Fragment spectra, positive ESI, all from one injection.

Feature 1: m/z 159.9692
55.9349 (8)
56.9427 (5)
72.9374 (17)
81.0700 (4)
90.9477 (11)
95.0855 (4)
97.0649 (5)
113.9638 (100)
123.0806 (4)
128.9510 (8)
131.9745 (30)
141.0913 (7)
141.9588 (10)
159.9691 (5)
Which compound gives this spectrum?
Reads as inorganic or metal-containing ion. RT 90 s.

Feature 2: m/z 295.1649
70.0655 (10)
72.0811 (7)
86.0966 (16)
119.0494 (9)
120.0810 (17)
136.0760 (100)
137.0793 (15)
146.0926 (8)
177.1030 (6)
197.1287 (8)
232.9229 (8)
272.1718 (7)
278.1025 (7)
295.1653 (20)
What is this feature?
[M+H]+ of C15H22N2O4; probably H-Tyr-Ile-OH, CCC(C)C(NC(=O)C(N)Cc1ccc(O)cc1)C(=O)O or a near isomer. Likely class: Carboxylic acids and derivatives. RT 91 s.
Peak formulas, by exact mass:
m/z 295.1653 precursor
m/z 197.1287 C10H17N2O2+ (C5H6O2 lost)
m/z 177.1030 C10H13N2O+
m/z 136.0760 C8H10NO+
m/z 120.0810 C8H10N+
m/z 119.0494 C8H7O+
m/z 86.0966 C5H12N+
m/z 72.0811 C4H10N+
m/z 70.0655 C4H8N+
Candidates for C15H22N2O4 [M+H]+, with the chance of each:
H-Tyr-Ile-OH, CCC(C)C(NC(=O)C(N)Cc1ccc(O)cc1)C(=O)O, p=0.16
H-Tyr-Leu-OH, CC(C)CC(NC(=O)C(N)Cc1ccc(O)cc1)C(=O)O, p=0.09
not listed, p=0.75

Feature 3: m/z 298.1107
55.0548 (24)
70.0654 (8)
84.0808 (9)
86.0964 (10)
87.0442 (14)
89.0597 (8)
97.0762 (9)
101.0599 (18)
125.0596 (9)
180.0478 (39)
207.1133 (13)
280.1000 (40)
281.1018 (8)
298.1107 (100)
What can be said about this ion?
Ion formula probably C14H20NO4S+. RT 92 s.
Peak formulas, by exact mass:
m/z 298.1107 precursor
m/z 280.1000 C14H18NO3S+ (H2O lost)
m/z 180.0478 C9H10NOS+
m/z 125.0596 C7H9O2+
m/z 101.0599 C5H9O2+
m/z 87.0442 C4H7O2+
m/z 86.0964 C5H12N+
m/z 84.0808 C5H10N+
m/z 70.0654 C4H8N+
m/z 55.0548 C4H7+

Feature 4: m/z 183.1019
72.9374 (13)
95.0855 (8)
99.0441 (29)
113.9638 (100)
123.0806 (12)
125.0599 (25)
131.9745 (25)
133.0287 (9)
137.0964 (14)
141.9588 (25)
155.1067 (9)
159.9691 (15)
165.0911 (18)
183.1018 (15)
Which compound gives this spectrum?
Likely formula C10H14O3 ([M+H]+, ion C10H15O3+). Much of the strong signal is not assigned to this ion. RT 92 s.

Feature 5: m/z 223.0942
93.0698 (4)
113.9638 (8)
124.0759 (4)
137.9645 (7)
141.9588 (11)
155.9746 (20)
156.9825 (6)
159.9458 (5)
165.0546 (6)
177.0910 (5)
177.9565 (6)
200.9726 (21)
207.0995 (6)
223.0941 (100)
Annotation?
The ion is C10H16NaO4+. This ion alone may not settle the call. RT 94 s.

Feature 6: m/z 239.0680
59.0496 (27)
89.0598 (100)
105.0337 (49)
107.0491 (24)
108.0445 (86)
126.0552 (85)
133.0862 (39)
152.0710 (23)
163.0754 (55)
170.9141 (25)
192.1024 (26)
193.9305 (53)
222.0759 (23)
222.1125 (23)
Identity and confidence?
Ion formula probably C10H16KO4+. This ion alone may not settle the call. RT 94 s.

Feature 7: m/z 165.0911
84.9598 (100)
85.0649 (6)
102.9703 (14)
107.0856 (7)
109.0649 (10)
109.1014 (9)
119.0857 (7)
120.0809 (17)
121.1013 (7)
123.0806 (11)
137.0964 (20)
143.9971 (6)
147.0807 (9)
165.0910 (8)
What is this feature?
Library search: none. No formula scored well. Mass differences fit CO to 137.0964, C2H2O to 123.0806. Low-mass fragments fit 137.0964 C9H13O+, 123.0806 C8H11O+, 121.1013 C9H13+, 120.0809 C8H10N+, 119.0857 C9H11+, 109.1014 C8H13+, 109.0649 C7H9O+, 107.0856 C8H11+, 85.0649 C5H9O+. Commonly read as 120.0809 (phenylalanine immonium), though other structures fit. RT 95 s.

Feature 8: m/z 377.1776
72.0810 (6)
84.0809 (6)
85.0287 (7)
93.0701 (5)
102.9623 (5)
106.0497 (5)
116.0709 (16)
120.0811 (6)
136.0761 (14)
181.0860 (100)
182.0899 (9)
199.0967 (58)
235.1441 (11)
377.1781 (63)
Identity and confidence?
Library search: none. No formula scored well. Low-mass fragments fit 136.0761 C8H10NO+, 120.0811 C8H10N+, 116.0709 C5H10NO2+, 85.0287 C4H5O2+, 84.0809 C5H10N+, 72.0810 C4H10N+. RT 97 s.

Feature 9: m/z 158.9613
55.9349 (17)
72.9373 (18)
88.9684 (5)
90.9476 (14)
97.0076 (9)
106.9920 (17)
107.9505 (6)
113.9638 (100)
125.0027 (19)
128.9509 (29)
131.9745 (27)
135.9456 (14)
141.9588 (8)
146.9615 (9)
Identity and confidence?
Reads as inorganic or metal-containing ion. RT 97 s.

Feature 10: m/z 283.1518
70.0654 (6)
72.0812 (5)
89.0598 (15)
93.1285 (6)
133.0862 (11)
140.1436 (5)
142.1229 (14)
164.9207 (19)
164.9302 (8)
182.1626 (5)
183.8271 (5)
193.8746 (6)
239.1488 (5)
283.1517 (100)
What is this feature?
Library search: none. No formula scored well. Low-mass fragments fit 142.1229 C8H16NO+, 140.1436 C9H18N+, 133.0862 C6H13O3+, 89.0598 C4H9O2+, 72.0812 C4H10N+, 70.0654 C4H8N+. Commonly read as 133.0862 (polyethylene glycol unit), 89.0598 (polyethylene glycol unit), 70.0654 (proline immonium), though other structures fit. RT 97 s.

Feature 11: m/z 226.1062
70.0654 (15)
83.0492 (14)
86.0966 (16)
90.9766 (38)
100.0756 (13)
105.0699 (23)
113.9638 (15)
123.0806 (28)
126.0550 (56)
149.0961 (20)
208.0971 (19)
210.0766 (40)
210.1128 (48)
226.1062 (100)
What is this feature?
The ion is C11H16NO4+. A better scan would help confirm this. RT 98 s.
Peak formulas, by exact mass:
m/z 226.1062 precursor
m/z 210.0766 C10H12NO4+ (CH4 lost)
m/z 208.0971 C11H14NO3+ (H2O lost)
m/z 149.0961 C10H13O+ (CH3NO3 lost)
m/z 126.0550 C6H8NO2+
m/z 123.0806 C8H11O+
m/z 105.0699 C8H9+
m/z 100.0756 C5H10NO+
m/z 86.0966 C5H12N+
m/z 83.0492 C5H7O+
m/z 70.0654 C4H8N+

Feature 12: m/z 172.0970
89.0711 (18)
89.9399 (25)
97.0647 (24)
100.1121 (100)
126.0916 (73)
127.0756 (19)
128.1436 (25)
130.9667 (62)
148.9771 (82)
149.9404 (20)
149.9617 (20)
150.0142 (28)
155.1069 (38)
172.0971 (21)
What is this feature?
The ion is C8H14NO3+. RT 99 s.

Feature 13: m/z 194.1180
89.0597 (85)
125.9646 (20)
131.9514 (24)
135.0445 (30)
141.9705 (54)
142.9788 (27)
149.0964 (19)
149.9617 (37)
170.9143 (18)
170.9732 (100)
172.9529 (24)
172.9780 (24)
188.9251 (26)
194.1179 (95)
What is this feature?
Ion formula probably C11H16NO2+. A better scan would help confirm this. Much of the strong signal is not assigned to this ion. RT 99 s.

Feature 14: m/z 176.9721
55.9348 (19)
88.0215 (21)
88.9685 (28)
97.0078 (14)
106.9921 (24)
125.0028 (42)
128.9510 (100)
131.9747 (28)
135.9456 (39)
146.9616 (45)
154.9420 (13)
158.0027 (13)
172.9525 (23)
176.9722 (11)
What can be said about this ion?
Reads as inorganic or metal-containing ion. RT 100 s.

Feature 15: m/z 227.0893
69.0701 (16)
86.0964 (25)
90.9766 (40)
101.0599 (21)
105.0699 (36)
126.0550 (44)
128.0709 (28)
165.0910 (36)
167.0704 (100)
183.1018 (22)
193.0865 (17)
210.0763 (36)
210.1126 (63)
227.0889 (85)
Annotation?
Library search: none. No formula scored well. Low-mass fragments fit 101.0599 C5H9O2+, 69.0701 C5H9+. RT 101 s.
